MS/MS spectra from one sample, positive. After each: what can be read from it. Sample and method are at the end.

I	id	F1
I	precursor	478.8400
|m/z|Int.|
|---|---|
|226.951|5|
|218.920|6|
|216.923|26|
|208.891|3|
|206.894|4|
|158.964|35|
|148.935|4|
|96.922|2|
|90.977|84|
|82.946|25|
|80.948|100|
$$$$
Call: Reads as inorganic or metal-containing ion. (p = 0.80). tR 2.9 min.

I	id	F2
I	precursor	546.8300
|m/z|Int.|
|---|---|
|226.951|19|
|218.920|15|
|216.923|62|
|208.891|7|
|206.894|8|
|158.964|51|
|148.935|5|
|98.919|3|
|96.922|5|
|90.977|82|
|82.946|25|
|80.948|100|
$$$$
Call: Reads as inorganic or metal-containing ion. (p = 0.80). tR 2.9 min.

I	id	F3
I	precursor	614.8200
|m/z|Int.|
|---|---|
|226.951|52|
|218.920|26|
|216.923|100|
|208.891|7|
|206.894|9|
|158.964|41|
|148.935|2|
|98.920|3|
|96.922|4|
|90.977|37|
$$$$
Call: Reads as inorganic or metal-containing ion. (p = 0.80). tR 2.9 min.

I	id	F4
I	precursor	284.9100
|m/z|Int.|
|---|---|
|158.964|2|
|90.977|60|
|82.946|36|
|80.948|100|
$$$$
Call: Reads as inorganic or metal-containing ion. (p = 0.65). tR 2.9 min.

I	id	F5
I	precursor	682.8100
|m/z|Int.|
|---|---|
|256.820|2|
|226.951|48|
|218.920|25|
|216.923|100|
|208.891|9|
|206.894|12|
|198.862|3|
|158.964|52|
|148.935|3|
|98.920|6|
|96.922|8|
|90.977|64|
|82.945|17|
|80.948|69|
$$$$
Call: Reads as inorganic or metal-containing ion. (p = 0.80). tR 2.9 min.

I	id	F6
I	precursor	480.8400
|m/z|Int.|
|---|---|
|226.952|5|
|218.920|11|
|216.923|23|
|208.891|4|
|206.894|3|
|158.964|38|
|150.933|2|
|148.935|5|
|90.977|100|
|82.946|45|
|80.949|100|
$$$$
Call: Reads as inorganic or metal-containing ion. (p = 0.80). tR 2.9 min.

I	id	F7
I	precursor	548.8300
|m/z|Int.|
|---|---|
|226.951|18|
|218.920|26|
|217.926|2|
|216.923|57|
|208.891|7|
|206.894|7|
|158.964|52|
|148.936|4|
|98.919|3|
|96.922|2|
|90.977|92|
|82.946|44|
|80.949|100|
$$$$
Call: Reads as inorganic or metal-containing ion. (p = 0.80). tR 2.9 min.

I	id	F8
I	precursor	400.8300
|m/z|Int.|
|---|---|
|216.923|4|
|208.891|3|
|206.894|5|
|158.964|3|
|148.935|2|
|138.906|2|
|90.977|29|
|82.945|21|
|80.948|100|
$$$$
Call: Reads as inorganic or metal-containing ion. (p = 0.80). tR 2.9 min.

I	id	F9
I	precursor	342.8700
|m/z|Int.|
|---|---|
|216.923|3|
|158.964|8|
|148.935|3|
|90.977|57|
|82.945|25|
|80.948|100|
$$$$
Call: Reads as inorganic or metal-containing ion. (p = 0.80). tR 2.9 min.

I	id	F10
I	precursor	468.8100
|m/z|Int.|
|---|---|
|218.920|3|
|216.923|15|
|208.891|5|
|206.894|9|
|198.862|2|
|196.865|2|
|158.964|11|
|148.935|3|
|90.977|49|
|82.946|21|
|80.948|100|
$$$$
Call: Reads as inorganic or metal-containing ion. (p = 0.80). tR 2.9 min.

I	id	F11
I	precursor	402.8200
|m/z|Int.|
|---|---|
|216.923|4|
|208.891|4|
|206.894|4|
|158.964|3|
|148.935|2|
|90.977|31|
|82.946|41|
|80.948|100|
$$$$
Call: Reads as inorganic or metal-containing ion. (p = 0.80). tR 2.9 min.

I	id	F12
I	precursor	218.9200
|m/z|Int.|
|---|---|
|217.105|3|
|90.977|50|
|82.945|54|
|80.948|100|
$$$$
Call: Reads as inorganic or metal-containing ion. (p = 0.65). tR 2.9 min.

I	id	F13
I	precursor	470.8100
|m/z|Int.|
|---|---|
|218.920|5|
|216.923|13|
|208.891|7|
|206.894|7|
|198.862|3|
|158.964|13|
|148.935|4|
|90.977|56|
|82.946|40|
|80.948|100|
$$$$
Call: Reads as inorganic or metal-containing ion. (p = 0.80). tR 2.9 min.

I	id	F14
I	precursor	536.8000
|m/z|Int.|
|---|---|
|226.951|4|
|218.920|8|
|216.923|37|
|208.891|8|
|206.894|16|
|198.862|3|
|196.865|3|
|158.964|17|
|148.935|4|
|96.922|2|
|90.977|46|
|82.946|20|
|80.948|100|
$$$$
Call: Reads as inorganic or metal-containing ion. (p = 0.80). tR 2.9 min.

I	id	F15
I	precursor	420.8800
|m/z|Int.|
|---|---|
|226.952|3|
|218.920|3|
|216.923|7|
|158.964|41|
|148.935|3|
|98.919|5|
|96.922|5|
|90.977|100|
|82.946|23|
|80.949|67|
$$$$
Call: Reads as inorganic or metal-containing ion. (p = 0.80). tR 3.0 min.

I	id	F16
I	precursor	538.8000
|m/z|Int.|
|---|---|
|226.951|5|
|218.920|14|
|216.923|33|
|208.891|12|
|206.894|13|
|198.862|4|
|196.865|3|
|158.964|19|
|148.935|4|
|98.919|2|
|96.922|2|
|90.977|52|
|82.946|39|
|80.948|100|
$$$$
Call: Reads as inorganic or metal-containing ion. (p = 0.80). tR 3.0 min.

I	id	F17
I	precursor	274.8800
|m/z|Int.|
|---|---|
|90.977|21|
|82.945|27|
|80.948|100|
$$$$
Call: Reads as inorganic or metal-containing ion. (p = 0.80). tR 3.0 min.

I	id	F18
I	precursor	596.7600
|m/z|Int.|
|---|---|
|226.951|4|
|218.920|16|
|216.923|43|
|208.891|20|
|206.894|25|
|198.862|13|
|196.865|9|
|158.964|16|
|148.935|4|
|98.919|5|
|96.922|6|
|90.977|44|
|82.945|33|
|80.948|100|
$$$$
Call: Reads as inorganic or metal-containing ion. (p = 0.80). tR 3.0 min.

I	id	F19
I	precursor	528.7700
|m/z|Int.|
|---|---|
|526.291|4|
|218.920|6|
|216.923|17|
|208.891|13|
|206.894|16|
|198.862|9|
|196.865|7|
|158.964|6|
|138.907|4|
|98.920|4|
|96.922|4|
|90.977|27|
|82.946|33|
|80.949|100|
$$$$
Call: Reads as inorganic or metal-containing ion. (p = 0.80). tR 3.0 min.

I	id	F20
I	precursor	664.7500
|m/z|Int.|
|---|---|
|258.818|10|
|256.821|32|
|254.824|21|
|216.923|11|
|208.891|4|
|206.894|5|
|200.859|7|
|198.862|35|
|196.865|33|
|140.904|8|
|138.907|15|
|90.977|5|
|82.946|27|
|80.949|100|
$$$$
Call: Reads as inorganic or metal-containing ion. (p = 0.80). tR 3.0 min.

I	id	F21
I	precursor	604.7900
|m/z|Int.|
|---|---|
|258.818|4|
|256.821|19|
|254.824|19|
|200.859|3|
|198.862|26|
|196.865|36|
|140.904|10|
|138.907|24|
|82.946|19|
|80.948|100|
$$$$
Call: Reads as inorganic or metal-containing ion. (p = 0.80). tR 3.0 min.

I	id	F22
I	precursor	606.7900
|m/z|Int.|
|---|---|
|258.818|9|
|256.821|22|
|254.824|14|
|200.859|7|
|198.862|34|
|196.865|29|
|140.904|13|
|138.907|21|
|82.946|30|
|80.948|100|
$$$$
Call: Reads as inorganic or metal-containing ion. (p = 0.65). tR 3.0 min.

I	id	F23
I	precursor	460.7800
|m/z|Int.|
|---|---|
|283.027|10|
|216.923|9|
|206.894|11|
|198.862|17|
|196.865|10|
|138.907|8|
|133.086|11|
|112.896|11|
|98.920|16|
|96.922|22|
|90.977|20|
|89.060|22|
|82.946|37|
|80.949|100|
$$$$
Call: Reads as inorganic or metal-containing ion. (p = 0.65). tR 3.0 min.

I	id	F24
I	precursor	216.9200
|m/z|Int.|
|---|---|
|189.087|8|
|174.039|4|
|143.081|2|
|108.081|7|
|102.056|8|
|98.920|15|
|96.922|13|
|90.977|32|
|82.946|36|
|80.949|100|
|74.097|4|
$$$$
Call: Unassigned. tR 3.0 min.

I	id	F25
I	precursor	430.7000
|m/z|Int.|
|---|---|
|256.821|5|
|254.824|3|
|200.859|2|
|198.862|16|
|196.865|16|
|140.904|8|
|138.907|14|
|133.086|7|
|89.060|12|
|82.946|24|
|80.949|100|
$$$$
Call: Reads as inorganic or metal-containing ion. (p = 0.80). tR 3.0 min.

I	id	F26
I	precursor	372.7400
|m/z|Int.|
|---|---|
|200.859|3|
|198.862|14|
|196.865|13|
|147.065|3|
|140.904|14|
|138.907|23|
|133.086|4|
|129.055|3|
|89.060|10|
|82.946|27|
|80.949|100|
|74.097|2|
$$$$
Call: Reads as inorganic or metal-containing ion. (p = 0.80). tR 3.0 min.

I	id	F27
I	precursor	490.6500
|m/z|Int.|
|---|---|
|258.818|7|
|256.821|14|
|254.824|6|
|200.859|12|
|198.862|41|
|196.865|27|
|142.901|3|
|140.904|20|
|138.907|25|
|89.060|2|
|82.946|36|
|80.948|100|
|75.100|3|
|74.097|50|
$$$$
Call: Reads as inorganic or metal-containing ion. (p = 0.80). tR 3.0 min.

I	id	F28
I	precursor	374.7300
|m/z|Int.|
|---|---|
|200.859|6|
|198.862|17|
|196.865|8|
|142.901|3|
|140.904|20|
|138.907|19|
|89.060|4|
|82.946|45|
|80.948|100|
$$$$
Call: Reads as inorganic or metal-containing ion. (p = 0.80). tR 3.0 min.

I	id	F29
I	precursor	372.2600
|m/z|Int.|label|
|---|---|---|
|177.112|5|C8H17O4+ (loss of C8H21NO4)|
|147.065|5|C6H11O4+|
|138.907|4||
|134.089|3||
|133.086|41||
|129.055|5|C6H9O3+|
|111.044|3||
|107.071|4||
|90.064|5||
|89.060|100|C4H9O2+|
|87.045|3||
|82.946|4||
|80.949|18||
|74.097|11||
$$$$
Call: Tentative composition C16H38NO8+. (p = 0.51). tR 3.1 min.

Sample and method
Source: Theonella swinhoei
Mass spectrometer: Q Exactive
Strain: yellow chemotype
Data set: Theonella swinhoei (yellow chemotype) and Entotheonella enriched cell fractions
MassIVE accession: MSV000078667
